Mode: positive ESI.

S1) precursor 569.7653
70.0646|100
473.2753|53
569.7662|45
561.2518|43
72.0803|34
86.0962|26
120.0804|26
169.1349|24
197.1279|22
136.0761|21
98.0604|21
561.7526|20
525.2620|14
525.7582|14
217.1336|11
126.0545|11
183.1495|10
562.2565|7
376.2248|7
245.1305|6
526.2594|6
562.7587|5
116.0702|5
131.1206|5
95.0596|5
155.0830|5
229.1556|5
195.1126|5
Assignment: By mass alone: 136.0761 C8H10NO+, 120.0804 C8H10N+, 116.0702 C5H10NO2+, 98.0604 C5H8NO+, 86.0962 C5H12N+, 72.0803 C4H10N+, 70.0646 C4H8N+. Commonly read as 136.0761 (tyrosine immonium), 120.0804 (phenylalanine immonium), 86.0962 (leucine or isoleucine immonium), though other structures fit. No formula scored well. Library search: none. tR 9.6 min.

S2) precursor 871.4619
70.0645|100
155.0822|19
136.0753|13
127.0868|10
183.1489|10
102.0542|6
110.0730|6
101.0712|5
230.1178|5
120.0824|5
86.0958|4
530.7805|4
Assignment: By mass alone: 127.0868 C6H11N2O+, 101.0712 C4H9N2O+. No formula scored well. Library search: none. tR 9.6 min.

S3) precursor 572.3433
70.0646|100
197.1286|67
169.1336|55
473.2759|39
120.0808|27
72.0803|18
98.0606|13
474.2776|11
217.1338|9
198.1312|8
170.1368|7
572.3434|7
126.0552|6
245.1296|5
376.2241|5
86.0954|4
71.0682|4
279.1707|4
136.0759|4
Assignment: [M+H]+ of C30H45N5O6; a weak lead is CC(C)CC(NC(=O)C(Cc1ccccc1)NC(=O)C1CCCN1C(=O)C1CCCN1C(=O)C(N)C(C)C)C(=O)O or something close to it. Class: Polypeptides. Confidence 0.60. tR 9.6 min.
Assigned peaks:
572.3434: C30H46N5O6+ precursor
473.2759: C25H37N4O5+
376.2241: C20H30N3O4+
279.1707: C15H23N2O3+
217.1338: C13H17N2O+
197.1286: C10H17N2O2+
169.1336: C9H17N2O+
136.0759: C8H10NO+
126.0552: C6H8NO2+
120.0808: C8H10N+
98.0606: C5H8NO+
72.0803: C4H10N+
70.0646: C4H8N+
Chance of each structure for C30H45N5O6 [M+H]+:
60% CC(C)CC(NC(=O)C(Cc1ccccc1)NC(=O)C1CCCN1C(=O)C1CCCN1C(=O)C(N)C(C)C)C(=O)O
40% other

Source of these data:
Organism or sample type: Pseudomonas aeruginosa
Acquired on: timsTOF Pro
Study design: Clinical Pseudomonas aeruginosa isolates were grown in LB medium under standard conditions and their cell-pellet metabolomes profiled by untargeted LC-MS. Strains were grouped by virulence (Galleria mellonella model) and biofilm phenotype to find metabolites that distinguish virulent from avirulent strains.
Run details: time: grown to OD600 about 2; medium: LB medium; material: bacterial cell pellet; extract: methanol; method: reversed-phase C18 LC-MS, ESI positive, timsTOF Pro; strain: isolate MHH17546
Title: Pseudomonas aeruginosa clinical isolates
